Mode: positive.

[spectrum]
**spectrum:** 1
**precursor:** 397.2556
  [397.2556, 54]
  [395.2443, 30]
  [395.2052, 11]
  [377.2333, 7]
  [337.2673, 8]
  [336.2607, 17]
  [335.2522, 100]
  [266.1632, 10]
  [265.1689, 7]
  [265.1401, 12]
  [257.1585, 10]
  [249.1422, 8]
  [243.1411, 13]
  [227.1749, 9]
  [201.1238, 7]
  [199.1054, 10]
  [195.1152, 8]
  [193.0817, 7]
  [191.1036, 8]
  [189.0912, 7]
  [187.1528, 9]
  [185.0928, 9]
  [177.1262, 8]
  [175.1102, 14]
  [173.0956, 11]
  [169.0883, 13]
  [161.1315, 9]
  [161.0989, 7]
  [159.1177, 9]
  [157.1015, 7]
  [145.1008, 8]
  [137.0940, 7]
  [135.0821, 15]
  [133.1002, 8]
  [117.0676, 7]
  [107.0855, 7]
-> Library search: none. No confident formula. Small ions: 161.1315 C12H17+, 157.1015 C12H13+, 145.1008 C11H13+, 107.0855 C8H11+. Observed at 4.1 min.

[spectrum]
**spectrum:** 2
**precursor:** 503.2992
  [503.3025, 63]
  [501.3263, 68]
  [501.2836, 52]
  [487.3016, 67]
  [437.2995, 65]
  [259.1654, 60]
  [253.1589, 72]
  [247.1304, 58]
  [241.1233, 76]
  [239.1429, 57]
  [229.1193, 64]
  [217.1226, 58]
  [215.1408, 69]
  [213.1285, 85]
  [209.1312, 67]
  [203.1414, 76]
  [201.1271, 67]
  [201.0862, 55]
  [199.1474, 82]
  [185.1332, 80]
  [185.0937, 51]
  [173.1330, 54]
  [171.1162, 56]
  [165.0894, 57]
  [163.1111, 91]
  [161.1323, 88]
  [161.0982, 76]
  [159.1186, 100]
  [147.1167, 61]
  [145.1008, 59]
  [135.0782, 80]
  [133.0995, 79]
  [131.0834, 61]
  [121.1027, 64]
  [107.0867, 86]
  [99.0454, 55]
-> Best ion formula, uncertain: C29H43O7+. Observed at 4.1 min.

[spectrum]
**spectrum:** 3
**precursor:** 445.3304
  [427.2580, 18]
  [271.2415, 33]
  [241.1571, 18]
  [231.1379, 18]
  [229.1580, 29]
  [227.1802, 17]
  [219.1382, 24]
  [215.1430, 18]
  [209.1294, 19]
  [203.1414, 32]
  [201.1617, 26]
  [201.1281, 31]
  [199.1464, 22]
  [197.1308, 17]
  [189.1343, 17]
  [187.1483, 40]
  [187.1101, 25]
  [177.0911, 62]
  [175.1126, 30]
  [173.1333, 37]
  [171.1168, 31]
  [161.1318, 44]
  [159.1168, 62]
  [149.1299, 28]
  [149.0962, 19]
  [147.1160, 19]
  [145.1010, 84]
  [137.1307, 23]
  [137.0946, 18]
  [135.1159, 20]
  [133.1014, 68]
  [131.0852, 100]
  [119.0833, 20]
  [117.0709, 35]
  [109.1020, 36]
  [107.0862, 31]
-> Tentatively CCC=CCC=CCC=CCC=CCC=CCCCC(=O)OC(CCCCC)CC(=O)O or a related isomer (C28H44O4, [M+H]+). Estimated probability 0.68. Observed at 4.5 min.
Ranked candidates for C28H44O4 [M+H]+: CCC=CCC=CCC=CCC=CCC=CCCCC(=O)OC(CCCCC)CC(=O)O, p=0.13; CCC=CCC=CCC=CCC=CCC=CCCCCCC(=O)OC(CCC)CC(=O)O, p=0.13; not listed, p=0.74
Assigned peaks: 271.2415 C20H31+; 231.1379 C15H19O2+; 229.1580 C16H21O+; 227.1802 C17H23+; 219.1382 C14H19O2+; 215.1430 C15H19O+; 201.1281 C14H17O+; 187.1483 C14H19+; 177.0911 C11H13O2+; 175.1126 C12H15O+; 171.1168 C13H15+; 161.1318 C12H17+; 159.1168 C12H15+; 149.0962 C10H13O+; 147.1160 C11H15+; 145.1010 C11H13+; 135.1159 C10H15+; 133.1014 C10H13+; 131.0852 C10H11+; 109.1020 C8H13+; 107.0862 C8H11+

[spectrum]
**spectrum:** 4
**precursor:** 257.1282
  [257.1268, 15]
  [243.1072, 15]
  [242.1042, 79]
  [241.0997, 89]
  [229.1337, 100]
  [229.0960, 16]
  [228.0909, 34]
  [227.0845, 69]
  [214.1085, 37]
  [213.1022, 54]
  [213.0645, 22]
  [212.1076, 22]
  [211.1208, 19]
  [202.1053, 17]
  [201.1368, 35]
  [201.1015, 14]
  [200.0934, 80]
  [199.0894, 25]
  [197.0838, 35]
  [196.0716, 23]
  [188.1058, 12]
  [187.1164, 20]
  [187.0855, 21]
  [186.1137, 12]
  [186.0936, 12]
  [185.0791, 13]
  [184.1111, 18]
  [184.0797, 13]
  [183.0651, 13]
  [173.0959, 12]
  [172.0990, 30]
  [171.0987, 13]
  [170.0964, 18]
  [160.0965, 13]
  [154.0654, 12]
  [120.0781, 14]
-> Best ion formula, uncertain: C15H17N2O2+. Observed at 4.3 min.

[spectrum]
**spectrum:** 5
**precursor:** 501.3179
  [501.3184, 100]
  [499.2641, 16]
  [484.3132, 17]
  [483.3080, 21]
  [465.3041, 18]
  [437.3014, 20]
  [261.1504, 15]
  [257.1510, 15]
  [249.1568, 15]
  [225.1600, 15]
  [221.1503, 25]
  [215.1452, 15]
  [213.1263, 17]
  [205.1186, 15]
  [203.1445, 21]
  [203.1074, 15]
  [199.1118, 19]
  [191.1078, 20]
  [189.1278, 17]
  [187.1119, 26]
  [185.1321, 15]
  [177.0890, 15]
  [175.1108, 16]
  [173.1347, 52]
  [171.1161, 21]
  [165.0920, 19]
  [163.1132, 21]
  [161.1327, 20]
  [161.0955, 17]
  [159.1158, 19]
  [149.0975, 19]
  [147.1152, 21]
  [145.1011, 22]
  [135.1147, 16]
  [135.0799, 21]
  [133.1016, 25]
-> Composition C30H45O6+; not identified further. This scan alone may not settle the call. Observed at 4.3 min.

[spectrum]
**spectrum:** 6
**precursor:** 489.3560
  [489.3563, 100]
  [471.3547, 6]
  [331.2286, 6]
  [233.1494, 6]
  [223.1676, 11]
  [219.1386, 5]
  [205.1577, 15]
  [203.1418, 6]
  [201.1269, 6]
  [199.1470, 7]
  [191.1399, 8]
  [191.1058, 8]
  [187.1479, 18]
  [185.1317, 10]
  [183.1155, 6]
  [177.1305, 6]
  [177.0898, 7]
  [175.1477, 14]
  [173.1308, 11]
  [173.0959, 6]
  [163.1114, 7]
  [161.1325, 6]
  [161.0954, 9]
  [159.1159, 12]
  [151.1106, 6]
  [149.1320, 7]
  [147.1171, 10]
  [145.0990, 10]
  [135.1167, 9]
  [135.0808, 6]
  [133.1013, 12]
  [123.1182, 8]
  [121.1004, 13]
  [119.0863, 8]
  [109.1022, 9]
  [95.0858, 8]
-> C30H49O5+; most likely C30H48O5 as [M+H]+. No structure assigned. Estimated probability 0.71. Observed at 4.1 min.
Ranked candidates for C30H48O5 [M+H]+: euscaphic acid, CC1CCC2(C(=O)O)CCC3(C)C(=CCC4C5(C)CC(O)C(O)C(C)(C)C5CCC43C)C2C1(C)O, p=0.35; not listed, p=0.65
Assigned peaks: 489.3563 C30H49O5+ precursor; 219.1386 C14H19O2+; 205.1577 C14H21O+; 203.1418 C14H19O+; 201.1269 C14H17O+; 199.1470 C15H19+; 191.1058 C12H15O2+; 187.1479 C14H19+; 185.1317 C14H17+; 175.1477 C13H19+; 173.0959 C12H13O+; 163.1114 C11H15O+; 161.1325 C12H17+; 161.0954 C11H13O+; 159.1159 C12H15+; 149.1320 C11H17+; 147.1171 C11H15+; 135.1167 C10H15+; 135.0808 C9H11O+; 133.1013 C10H13+; 121.1004 C9H13+; 119.0863 C9H11+; 95.0858 C7H11+

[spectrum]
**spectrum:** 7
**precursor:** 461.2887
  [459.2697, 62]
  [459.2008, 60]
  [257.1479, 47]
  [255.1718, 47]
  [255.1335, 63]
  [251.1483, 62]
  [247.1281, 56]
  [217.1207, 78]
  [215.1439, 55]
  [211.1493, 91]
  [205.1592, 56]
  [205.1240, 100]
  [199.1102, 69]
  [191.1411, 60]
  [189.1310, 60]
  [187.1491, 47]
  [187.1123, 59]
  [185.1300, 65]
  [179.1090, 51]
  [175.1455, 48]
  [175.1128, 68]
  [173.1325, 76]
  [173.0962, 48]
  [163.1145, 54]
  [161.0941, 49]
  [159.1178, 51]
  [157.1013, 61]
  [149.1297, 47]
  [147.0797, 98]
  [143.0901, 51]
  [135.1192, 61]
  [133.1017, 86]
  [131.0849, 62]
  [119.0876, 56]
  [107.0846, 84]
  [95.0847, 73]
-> Best ion formula, uncertain: C27H41O6+. Observed at 4.3 min.

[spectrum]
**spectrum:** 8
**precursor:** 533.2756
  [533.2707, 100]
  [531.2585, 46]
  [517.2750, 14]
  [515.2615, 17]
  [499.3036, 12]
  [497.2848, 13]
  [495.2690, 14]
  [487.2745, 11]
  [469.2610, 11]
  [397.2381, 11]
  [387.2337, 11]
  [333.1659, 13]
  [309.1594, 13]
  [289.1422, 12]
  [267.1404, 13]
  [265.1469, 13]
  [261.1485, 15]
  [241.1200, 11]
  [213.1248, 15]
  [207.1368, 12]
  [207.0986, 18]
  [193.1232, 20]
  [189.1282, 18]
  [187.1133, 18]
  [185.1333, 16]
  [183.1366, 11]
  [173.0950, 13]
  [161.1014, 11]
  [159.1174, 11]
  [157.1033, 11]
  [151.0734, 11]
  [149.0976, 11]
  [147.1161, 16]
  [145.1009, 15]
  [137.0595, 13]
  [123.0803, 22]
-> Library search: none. No confident formula. Mass differences fit CH2O2 + H2O to 469.2610. Small ions: 159.1174 C12H15+, 147.1161 C11H15+, 145.1009 C11H13+, 123.0803 C8H11O+. Observed at 4.3 min.

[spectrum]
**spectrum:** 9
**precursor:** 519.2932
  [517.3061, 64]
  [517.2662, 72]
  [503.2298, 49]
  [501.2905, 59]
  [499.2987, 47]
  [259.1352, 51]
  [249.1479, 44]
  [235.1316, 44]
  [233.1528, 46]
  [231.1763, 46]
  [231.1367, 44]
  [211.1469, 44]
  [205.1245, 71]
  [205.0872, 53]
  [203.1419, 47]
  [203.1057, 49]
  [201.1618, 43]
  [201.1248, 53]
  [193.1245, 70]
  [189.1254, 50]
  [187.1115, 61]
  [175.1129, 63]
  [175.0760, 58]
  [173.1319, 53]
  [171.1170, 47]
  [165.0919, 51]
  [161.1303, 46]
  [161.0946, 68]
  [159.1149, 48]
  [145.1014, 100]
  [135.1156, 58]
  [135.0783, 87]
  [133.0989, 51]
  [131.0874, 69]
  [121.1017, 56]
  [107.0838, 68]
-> Best ion formula, uncertain: C29H43O8+. Observed at 4.2 min.

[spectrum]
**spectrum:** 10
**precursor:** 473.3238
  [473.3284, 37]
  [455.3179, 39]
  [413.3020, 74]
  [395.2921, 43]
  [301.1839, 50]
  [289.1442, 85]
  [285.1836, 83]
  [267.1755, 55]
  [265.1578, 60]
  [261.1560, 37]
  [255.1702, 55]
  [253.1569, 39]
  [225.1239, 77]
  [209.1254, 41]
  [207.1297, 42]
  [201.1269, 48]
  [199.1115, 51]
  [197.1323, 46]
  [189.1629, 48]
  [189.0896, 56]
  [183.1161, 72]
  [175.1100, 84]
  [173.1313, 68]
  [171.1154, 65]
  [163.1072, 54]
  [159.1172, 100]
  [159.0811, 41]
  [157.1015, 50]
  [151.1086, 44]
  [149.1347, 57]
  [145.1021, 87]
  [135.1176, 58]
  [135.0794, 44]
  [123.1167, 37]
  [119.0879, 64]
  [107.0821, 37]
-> Best ion formula, uncertain: C29H45O5+. This scan alone may not settle the call. Observed at 4.1 min.

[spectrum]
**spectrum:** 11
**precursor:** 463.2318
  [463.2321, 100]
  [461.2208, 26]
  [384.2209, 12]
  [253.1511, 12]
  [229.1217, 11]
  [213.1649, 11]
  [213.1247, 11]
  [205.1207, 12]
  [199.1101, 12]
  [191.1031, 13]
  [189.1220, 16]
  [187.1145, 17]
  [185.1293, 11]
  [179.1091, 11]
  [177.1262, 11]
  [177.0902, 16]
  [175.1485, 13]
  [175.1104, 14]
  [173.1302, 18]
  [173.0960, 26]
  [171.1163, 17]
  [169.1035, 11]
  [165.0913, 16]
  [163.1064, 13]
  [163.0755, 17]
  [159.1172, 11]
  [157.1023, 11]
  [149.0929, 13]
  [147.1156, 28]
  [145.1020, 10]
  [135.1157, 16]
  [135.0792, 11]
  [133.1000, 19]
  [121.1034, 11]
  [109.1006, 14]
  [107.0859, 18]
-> Best ion formula, uncertain: C25H35O8+. Observed at 4.1 min.

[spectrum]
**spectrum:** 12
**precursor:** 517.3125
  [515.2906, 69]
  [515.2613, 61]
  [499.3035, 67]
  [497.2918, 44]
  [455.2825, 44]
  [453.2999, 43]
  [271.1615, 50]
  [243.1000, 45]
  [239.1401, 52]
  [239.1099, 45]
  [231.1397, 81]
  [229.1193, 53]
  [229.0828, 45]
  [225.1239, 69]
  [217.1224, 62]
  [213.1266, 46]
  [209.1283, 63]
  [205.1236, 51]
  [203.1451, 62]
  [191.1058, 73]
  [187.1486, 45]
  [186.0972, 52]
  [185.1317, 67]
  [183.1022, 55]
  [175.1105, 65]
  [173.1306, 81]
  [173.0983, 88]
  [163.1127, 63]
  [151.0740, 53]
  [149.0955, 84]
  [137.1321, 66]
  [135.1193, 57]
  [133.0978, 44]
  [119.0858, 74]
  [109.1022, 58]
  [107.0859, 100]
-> Best ion formula, uncertain: C28H46NaO7+. Observed at 4.2 min.

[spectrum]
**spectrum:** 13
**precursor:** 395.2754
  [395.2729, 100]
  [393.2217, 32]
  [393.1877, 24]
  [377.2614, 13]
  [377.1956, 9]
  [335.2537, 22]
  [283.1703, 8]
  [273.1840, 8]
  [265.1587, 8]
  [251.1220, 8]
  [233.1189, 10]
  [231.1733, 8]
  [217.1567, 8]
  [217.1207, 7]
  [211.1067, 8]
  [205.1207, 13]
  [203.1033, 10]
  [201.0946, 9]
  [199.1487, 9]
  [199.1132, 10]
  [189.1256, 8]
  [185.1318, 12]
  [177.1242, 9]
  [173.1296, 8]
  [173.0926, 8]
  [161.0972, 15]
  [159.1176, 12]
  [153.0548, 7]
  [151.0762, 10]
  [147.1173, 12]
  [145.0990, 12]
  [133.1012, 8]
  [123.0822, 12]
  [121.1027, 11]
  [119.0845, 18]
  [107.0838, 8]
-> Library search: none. No confident formula. Mass differences fit C2H4O2 to 335.2537. Small ions: 153.0548 C8H9O3+, 147.1173 C11H15+, 133.1012 C10H13+. Observed at 4.1 min.

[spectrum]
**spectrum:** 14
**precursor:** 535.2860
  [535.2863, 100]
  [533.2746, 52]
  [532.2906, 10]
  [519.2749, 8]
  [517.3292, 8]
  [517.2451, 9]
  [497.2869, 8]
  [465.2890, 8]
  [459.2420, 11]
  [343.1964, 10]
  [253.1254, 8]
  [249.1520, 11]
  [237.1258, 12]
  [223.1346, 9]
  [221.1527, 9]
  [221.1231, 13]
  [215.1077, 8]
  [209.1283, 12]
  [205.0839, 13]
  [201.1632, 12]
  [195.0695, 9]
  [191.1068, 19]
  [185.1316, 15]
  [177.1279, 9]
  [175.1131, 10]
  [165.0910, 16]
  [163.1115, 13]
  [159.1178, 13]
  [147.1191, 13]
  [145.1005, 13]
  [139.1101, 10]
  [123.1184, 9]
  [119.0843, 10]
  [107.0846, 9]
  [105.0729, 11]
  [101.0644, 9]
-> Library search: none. No confident formula. Small ions: 145.1005 C11H13+, 107.0846 C8H11+. Observed at 4.2 min.

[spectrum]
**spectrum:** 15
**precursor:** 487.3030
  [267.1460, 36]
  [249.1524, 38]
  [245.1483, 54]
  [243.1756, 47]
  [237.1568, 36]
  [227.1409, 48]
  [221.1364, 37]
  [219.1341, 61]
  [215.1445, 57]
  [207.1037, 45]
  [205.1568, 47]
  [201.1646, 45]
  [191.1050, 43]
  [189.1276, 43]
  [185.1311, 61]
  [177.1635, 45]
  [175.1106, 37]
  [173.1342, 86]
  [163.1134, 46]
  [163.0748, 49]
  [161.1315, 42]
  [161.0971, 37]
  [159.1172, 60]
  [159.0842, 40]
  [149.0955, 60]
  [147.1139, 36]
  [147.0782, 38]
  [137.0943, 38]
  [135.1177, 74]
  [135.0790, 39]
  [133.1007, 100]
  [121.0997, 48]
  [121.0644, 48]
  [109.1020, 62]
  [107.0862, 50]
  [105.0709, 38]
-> Composition C29H43O6+; not identified further. This scan alone may not settle the call. Observed at 4.4 min.

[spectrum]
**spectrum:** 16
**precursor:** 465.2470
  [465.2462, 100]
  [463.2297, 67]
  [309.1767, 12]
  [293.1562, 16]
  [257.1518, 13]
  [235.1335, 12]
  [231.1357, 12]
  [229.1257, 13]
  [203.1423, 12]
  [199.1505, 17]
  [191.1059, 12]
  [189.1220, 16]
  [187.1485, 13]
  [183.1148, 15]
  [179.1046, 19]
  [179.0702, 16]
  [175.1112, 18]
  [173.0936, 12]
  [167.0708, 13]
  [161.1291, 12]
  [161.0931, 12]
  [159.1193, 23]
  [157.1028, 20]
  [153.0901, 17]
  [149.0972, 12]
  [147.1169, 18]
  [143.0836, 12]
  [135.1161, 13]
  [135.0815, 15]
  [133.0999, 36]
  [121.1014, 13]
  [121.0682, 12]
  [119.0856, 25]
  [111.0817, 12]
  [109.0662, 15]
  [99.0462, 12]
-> Best ion formula, uncertain: C25H37O8+. Observed at 4.1 min.

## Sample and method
Organism or sample type: Atta texana
Mass spectrometer: maXis
Extract: dichloromethane-methanol (2:1)
Setting: fungus garden layer C
Method: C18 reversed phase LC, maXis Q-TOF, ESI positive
Material: fungus garden
Study: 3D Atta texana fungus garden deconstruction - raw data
